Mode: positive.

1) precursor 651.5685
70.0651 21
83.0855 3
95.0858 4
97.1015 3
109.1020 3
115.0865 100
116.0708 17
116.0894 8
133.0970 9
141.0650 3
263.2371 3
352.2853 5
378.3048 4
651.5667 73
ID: Tentatively CCCCCCCCC=CCCCCCCCCCCCC(=O)OC(CCCCC)CCCCCC(=O)NC(CCCN)C(=O)O or a related isomer (C39H74N2O5, [M+H]+). Class: Carboxylic acids and derivatives. Estimated probability 0.52. tR 1078 s.
Peaks:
m/z 651.5667 C39H75N2O5+ precursor
m/z 352.2853 C21H38NO3+
m/z 133.0970 C5H13N2O2+
m/z 116.0708 C5H10NO2+
m/z 115.0865 C5H11N2O+
m/z 70.0651 C4H8N+

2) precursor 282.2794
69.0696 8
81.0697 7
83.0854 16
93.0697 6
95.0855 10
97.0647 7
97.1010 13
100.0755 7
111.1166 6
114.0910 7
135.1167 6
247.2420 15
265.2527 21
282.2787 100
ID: Tentatively the lipid FA 18:1 amide (C18H35NO, [M+H]+). Estimated probability 0.51. tR 951 s.
Peaks:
m/z 282.2787 C18H36NO+ precursor
m/z 265.2527 C18H33O+ (loss of NH3)
m/z 247.2420 C18H31+ (loss of H2O + NH3)
m/z 135.1167 C10H15+
m/z 114.0910 C6H12NO+
m/z 111.1166 C8H15+
m/z 100.0755 C5H10NO+
m/z 97.1010 C7H13+
m/z 97.0647 C6H9O+
m/z 95.0855 C7H11+
m/z 93.0697 C7H9+
m/z 83.0854 C6H11+
m/z 81.0697 C6H9+
m/z 69.0696 C5H9+

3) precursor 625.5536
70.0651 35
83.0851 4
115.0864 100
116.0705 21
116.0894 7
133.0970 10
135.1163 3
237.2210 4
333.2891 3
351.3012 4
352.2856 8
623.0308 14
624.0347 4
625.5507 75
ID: Tentatively CCCCCCCCCCCCCCCC(=O)OC(CCCCCCCCCCCCC)CC(=O)NC(CCCN)C(=O)O or a related isomer (C37H72N2O5, [M+H]+). Class: Carboxylic acids and derivatives. Estimated probability 0.52. tR 987 s.
Peaks:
m/z 625.5507 C37H73N2O5+ precursor
m/z 352.2856 C21H38NO3+
m/z 351.3012 C21H39N2O2+
m/z 133.0970 C5H13N2O2+
m/z 116.0705 C5H10NO2+
m/z 115.0864 C5H11N2O+
m/z 70.0651 C4H8N+
Structure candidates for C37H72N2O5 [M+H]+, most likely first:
CCCCCCCCCCCCCCCC(=O)OC(CCCCCCCCCCCCC)CC(=O)NC(CCCN)C(=O)O 0.24
CCCCCCCCCCCCCCCC(=O)OC(CCCCCCCC)CCCCCCC(=O)NC(CCCN)C(=O)O 0.04
other 0.72

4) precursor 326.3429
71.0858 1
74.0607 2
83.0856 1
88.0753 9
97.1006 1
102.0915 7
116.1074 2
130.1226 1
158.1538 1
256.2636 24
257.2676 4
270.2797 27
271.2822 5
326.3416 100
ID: Likely amylamine-C16:0, CCCCCCCCCCCCCCCC(=O)NCCCCC or a close isomer (C21H43NO, [M+H]+). Class: Fatty Acyls. Estimated probability 0.89. tR 1096 s.
Peaks:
m/z 326.3416 C21H44NO+ precursor
m/z 270.2797 C17H36NO+ (loss of C4H8)
m/z 256.2636 C16H34NO+ (loss of C5H10)
m/z 158.1538 C9H20NO+
m/z 130.1226 C7H16NO+
m/z 116.1074 C6H14NO+
m/z 102.0915 C5H12NO+
m/z 88.0753 C4H10NO+
m/z 83.0856 C6H11+
m/z 74.0607 C3H8NO+
m/z 71.0858 C5H11+
Structure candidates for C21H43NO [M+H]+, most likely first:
N-(3-methylbutyl)hexadecanamide, CCCCCCCCCCCCCCCC(=O)NCCC(C)C 0.23
amylamine-C16:0, CCCCCCCCCCCCCCCC(=O)NCCCCC 0.09
CCCCCCCCCCCCCCCC(=O)NCC(C)CC (in silico) 0.04
other 0.64

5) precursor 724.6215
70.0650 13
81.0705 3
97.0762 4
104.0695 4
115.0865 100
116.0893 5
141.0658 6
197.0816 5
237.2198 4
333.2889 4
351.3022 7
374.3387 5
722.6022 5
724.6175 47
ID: Fragments with one fitting formula: 141.0658 C6H9N2O2+, 115.0865 C5H11N2O+, 70.0650 C4H8N+. tR 1120 s.

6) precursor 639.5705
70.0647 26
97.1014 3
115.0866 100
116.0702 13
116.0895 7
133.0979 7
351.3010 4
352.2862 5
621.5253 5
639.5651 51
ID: Ion C38H75N2O5+, likely [M+H]+ of C38H74N2O5; structure open. Class: Carboxylic acids and derivatives. Estimated probability 1.00. tR 1074 s.
Peaks:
m/z 639.5651 C38H75N2O5+ precursor
m/z 351.3010 C21H39N2O2+
m/z 133.0979 C5H13N2O2+
m/z 116.0702 C5H10NO2+
m/z 115.0866 C5H11N2O+
m/z 70.0647 C4H8N+
Structure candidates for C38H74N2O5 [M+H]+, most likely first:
CCCCCCCCCCCCCCCCC(=O)OC(CCCCCCCCCCCCC)CC(=O)NC(CCCN)C(=O)O (in silico) 0.08
CCCCCCCCCCCCCCCCC(=O)OC(CCCCCCCC)CCCCCCC(=O)NC(CCCN)C(=O)O 0.03
CC(C)CCCCCCCCCCCCCC(=O)OC(CCCCCCCCCCC(C)C)CC(=O)NC(CCCN)C(=O)O (in silico) 0.03
other 0.86

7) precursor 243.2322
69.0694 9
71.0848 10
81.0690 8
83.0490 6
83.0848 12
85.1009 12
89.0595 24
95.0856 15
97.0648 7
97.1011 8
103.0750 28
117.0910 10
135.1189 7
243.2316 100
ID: Tentatively the lipid FA 15:0 (C15H30O2, [M+H]+). Estimated probability 0.65. tR 965 s.
Peaks:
m/z 243.2316 C15H31O2+ precursor
m/z 117.0910 C6H13O2+
m/z 103.0750 C5H11O2+
m/z 97.1011 C7H13+
m/z 97.0648 C6H9O+
m/z 95.0856 C7H11+
m/z 85.1009 C6H13+
m/z 83.0848 C6H11+
m/z 83.0490 C5H7O+
m/z 81.0690 C6H9+
m/z 71.0848 C5H11+
m/z 69.0694 C5H9+

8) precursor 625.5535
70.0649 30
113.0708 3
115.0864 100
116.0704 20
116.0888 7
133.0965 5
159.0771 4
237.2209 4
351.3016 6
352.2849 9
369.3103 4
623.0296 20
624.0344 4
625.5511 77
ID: Tentatively CCCCCCCCCCCCCCCC(=O)OC(CCCCCCCCCCCCC)CC(=O)NC(CCCN)C(=O)O or a related isomer (C37H72N2O5, [M+H]+). Class: Carboxylic acids and derivatives. Estimated probability 0.52. tR 1022 s.
Peaks:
m/z 625.5511 C37H73N2O5+ precursor
m/z 352.2849 C21H38NO3+
m/z 351.3016 C21H39N2O2+
m/z 237.2209 C16H29O+
m/z 159.0771 C6H11N2O3+
m/z 133.0965 C5H13N2O2+
m/z 116.0704 C5H10NO2+
m/z 115.0864 C5H11N2O+
m/z 70.0649 C4H8N+
Structure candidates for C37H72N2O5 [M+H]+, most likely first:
CCCCCCCCCCCCCCCC(=O)OC(CCCCCCCCCCCCC)CC(=O)NC(CCCN)C(=O)O 0.24
CCCCCCCCCCCCCCCC(=O)OC(CCCCCCCC)CCCCCCC(=O)NC(CCCN)C(=O)O 0.04
other 0.72

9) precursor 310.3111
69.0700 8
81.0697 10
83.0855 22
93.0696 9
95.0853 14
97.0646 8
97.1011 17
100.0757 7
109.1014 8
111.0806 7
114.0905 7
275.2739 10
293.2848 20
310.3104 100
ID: Ion C20H40NO+, likely [M+H]+ of C20H39NO; structure open. Estimated probability 0.79. tR 1047 s.
Peaks:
m/z 310.3104 C20H40NO+ precursor
m/z 293.2848 C20H37O+ (loss of NH3)
m/z 275.2739 C20H35+ (loss of H2O + NH3)
m/z 114.0905 C6H12NO+
m/z 111.0806 C7H11O+
m/z 109.1014 C8H13+
m/z 100.0757 C5H10NO+
m/z 97.1011 C7H13+
m/z 97.0646 C6H9O+
m/z 95.0853 C7H11+
m/z 93.0696 C7H9+
m/z 83.0855 C6H11+
m/z 81.0697 C6H9+
m/z 69.0700 C5H9+

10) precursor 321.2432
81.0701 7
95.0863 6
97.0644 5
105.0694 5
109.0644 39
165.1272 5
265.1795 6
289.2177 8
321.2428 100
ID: Ion C20H33O3+, likely [M+H]+ of C20H32O3; structure open. Estimated probability 0.81. tR 1003 s.
Peaks:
m/z 321.2428 C20H33O3+ precursor
m/z 265.1795 C16H25O3+ (loss of C4H8)
m/z 165.1272 C11H17O+
m/z 109.0644 C7H9O+
m/z 105.0694 C8H9+
m/z 97.0644 C6H9O+
m/z 95.0863 C7H11+
m/z 81.0701 C6H9+

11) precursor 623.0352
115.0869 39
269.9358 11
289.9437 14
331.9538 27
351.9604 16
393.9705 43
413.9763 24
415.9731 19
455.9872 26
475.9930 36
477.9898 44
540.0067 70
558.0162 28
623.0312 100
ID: Fragments with one fitting formula: 115.0869 C5H11N2O+. tR 1027 s.

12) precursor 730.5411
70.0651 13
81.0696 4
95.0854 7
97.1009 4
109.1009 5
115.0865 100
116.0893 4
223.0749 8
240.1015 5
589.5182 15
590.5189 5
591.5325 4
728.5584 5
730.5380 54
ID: Fragments with one fitting formula: 115.0865 C5H11N2O+, 95.0854 C7H11+, 70.0651 C4H8N+. tR 1155 s.

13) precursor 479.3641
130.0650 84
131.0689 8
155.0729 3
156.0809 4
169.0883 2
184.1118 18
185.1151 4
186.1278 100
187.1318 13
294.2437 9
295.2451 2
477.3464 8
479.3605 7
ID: Candidate ion formulas, none certain: C31H47N2O2+, score 0.70. The first would be C31H46N2O2 as [M+H]+. Under C31H47N2O2+: main product ions: 294.2437 C18H32NO2+, 186.1278 C13H16N+, 184.1118 C13H14N+, 130.0650 C9H8N+. tR 1025 s.

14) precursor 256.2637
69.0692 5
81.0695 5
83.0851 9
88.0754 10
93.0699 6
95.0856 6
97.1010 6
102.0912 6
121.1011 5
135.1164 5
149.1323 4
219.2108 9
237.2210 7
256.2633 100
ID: Ion C16H34NO+, likely [M+H]+ of C16H33NO; structure open. Estimated probability 0.73. tR 930 s.
Peaks:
m/z 256.2633 C16H34NO+ precursor
m/z 135.1164 C10H15+
m/z 121.1011 C9H13+
m/z 102.0912 C5H12NO+
m/z 97.1010 C7H13+
m/z 95.0856 C7H11+
m/z 93.0699 C7H9+
m/z 88.0754 C4H10NO+
m/z 83.0851 C6H11+
m/z 81.0695 C6H9+
m/z 69.0692 C5H9+

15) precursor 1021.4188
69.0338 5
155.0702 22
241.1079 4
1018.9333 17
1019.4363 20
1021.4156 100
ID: Fragments with one fitting formula: 155.0702 C8H11O3+, 69.0338 C4H5O+. tR 975 s.

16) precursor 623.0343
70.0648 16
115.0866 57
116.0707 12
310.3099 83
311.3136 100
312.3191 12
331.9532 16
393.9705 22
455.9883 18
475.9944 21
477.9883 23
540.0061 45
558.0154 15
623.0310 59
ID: Fragments with one fitting formula: 116.0707 C5H10NO2+, 115.0866 C5H11N2O+, 70.0648 C4H8N+. Often a marker: 70.0648 (proline immonium); isomers are possible. tR 990 s.

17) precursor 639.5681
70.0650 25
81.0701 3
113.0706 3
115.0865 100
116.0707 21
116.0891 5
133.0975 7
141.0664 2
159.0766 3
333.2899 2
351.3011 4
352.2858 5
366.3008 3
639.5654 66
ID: Ion C38H75N2O5+, likely [M+H]+ of C38H74N2O5; structure open. Class: Carboxylic acids and derivatives. Estimated probability 0.99. tR 1159 s.
Peaks:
m/z 639.5654 C38H75N2O5+ precursor
m/z 352.2858 C21H38NO3+
m/z 133.0975 C5H13N2O2+
m/z 116.0707 C5H10NO2+
m/z 115.0865 C5H11N2O+
m/z 70.0650 C4H8N+
Structure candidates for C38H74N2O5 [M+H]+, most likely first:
CCCCCCCCCCCCCCCCC(=O)OC(CCCCCCCCCCCCC)CC(=O)NC(CCCN)C(=O)O (in silico) 0.08
CCCCCCCCCCCCCCCCC(=O)OC(CCCCCCCC)CCCCCCC(=O)NC(CCCN)C(=O)O 0.03
CC(C)CCCCCCCCCCCCCC(=O)OC(CCCCCCCCCCC(C)C)CC(=O)NC(CCCN)C(=O)O (in silico) 0.03
other 0.86

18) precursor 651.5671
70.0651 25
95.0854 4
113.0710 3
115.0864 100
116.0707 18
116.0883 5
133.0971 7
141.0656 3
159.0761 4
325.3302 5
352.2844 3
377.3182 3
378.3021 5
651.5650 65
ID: Tentatively CCCCCCCCC=CCCCCCCCCCCCC(=O)OC(CCCCC)CCCCCC(=O)NC(CCCN)C(=O)O or a related isomer (C39H74N2O5, [M+H]+). Class: Carboxylic acids and derivatives. Estimated probability 0.52. tR 1031 s.
Peaks:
m/z 651.5650 C39H75N2O5+ precursor
m/z 159.0761 C6H11N2O3+
m/z 133.0971 C5H13N2O2+
m/z 116.0707 C5H10NO2+
m/z 115.0864 C5H11N2O+
m/z 95.0854 C7H11+
m/z 70.0651 C4H8N+

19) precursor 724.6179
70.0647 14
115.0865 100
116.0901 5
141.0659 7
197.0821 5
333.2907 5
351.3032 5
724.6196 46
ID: Fragments with one fitting formula: 141.0659 C6H9N2O2+, 115.0865 C5H11N2O+, 70.0647 C4H8N+. tR 1151 s.

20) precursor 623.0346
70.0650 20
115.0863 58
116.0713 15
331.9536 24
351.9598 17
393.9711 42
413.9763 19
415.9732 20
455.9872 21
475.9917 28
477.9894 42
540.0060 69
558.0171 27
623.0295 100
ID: Fragments with one fitting formula: 115.0863 C5H11N2O+, 70.0650 C4H8N+. Often a marker: 70.0650 (proline immonium); isomers are possible. tR 1103 s.

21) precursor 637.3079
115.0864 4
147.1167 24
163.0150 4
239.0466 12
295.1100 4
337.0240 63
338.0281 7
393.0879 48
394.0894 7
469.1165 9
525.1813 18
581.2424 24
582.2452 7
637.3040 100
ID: Best ion formula, uncertain: C33H51O8P2+. Estimated probability 0.58. tR 1003 s.
Peaks:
m/z 637.3040 C33H51O8P2+ precursor
m/z 581.2424 C29H43O8P2+ (loss of C4H8)
m/z 525.1813 C25H35O8P2+
m/z 469.1165 C21H27O8P2+
m/z 337.0240 C11H15O8P2+
m/z 295.1100 C15H20O4P+
m/z 239.0466 C11H12O4P+
m/z 163.0150 C5H8O4P+
m/z 147.1167 C11H15+
Structure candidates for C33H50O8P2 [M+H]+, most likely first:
CC(C)(C)c1ccc(OP2(=O)OCC3(CO2)COP(=O)(Oc2ccc(C(C)(C)C)cc2C(C)(C)C)OC3)c(C(C)(C)C)c1 0.47
other 0.53

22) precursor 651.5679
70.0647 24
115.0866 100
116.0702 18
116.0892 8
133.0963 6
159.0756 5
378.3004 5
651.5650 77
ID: Tentatively CCCCCCCCC=CCCCCCCCCCCCC(=O)OC(CCCCC)CCCCCC(=O)NC(CCCN)C(=O)O or a related isomer (C39H74N2O5, [M+H]+). Estimated probability 0.53. tR 956 s.
Peaks:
m/z 651.5650 C39H75N2O5+ precursor
m/z 378.3004 C23H40NO3+
m/z 159.0756 C6H11N2O3+
m/z 133.0963 C5H13N2O2+
m/z 116.0702 C5H10NO2+
m/z 115.0866 C5H11N2O+
m/z 70.0647 C4H8N+

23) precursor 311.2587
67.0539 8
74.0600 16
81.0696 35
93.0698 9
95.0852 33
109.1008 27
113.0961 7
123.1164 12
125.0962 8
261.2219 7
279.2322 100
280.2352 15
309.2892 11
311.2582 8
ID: Likely the lipid FA 18:2;O methyl ester (C19H34O3, [M+H]+). Estimated probability 0.73. tR 949 s.
Peaks:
m/z 311.2582 C19H35O3+ precursor
m/z 279.2322 C18H31O2+ (loss of CH4O)
m/z 261.2219 C18H29O+ (loss of CH6O2)
m/z 125.0962 C8H13O+
m/z 123.1164 C9H15+
m/z 113.0961 C7H13O+
m/z 109.1008 C8H13+
m/z 95.0852 C7H11+
m/z 93.0698 C7H9+
m/z 81.0696 C6H9+
m/z 67.0539 C5H7+

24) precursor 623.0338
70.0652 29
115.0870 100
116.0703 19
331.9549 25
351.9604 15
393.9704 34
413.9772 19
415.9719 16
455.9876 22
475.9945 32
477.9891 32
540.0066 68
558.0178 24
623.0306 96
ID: Fragments with one fitting formula: 116.0703 C5H10NO2+, 115.0870 C5H11N2O+, 70.0652 C4H8N+. Often a marker: 70.0652 (proline immonium); isomers are possible. tR 1056 s.

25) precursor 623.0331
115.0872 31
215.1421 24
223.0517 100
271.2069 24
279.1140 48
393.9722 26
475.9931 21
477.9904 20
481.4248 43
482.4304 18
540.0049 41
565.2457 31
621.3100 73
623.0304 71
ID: No annotation. tR 1143 s.

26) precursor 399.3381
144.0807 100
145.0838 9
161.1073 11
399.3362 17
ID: Tentatively N-Palmitoyltryptamine, CCCCCCCCCCCCCCCC(=O)NCCc1c[nH]c2ccccc12 or a related isomer (C26H42N2O, [M+H]+). Estimated probability 0.53. tR 1050 s.
Peaks:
m/z 399.3362 C26H43N2O+ precursor
m/z 161.1073 C10H13N2+
m/z 144.0807 C10H10N+
Structure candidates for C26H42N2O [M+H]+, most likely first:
N-Palmitoyltryptamine, CCCCCCCCCCCCCCCC(=O)NCCc1c[nH]c2ccccc12 0.53
other 0.47

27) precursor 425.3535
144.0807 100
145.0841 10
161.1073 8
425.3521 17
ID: Tentatively the lipid FA 18:1 amide of tryptamine (C28H44N2O, [M+H]+). Estimated probability 0.53. tR 1063 s.
Peaks:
m/z 425.3521 C28H45N2O+ precursor
m/z 161.1073 C10H13N2+
m/z 144.0807 C10H10N+

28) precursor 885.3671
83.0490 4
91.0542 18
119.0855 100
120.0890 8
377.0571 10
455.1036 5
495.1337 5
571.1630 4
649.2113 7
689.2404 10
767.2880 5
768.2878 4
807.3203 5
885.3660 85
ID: Fragments with one fitting formula: 119.0855 C9H11+, 91.0542 C7H7+. Often a marker: 91.0542 (benzyl or tropylium); isomers are possible. tR 1129 s.

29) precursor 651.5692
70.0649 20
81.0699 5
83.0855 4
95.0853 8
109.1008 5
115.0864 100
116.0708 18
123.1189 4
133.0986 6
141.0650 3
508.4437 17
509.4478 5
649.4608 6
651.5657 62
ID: Tentatively CCCCCCCCC=CCCCCCCCCCCCC(=O)OC(CCCCC)CCCCCC(=O)NC(CCCN)C(=O)O or a related isomer (C39H74N2O5, [M+H]+). Estimated probability 0.52. tR 1150 s.
Peaks:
m/z 651.5657 C39H75N2O5+ precursor
m/z 116.0708 C5H10NO2+
m/z 115.0864 C5H11N2O+
m/z 109.1008 C8H13+
m/z 95.0853 C7H11+
m/z 83.0855 C6H11+
m/z 81.0699 C6H9+
m/z 70.0649 C4H8N+

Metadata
Species: Vibrio coralliilyticus
Mass spectrometer: impact II
Material: bacterial culture from coral isolate
Extract: dried (lyophilized) material
Keywords: microbeMAAST, Burkholderia, Virbrio
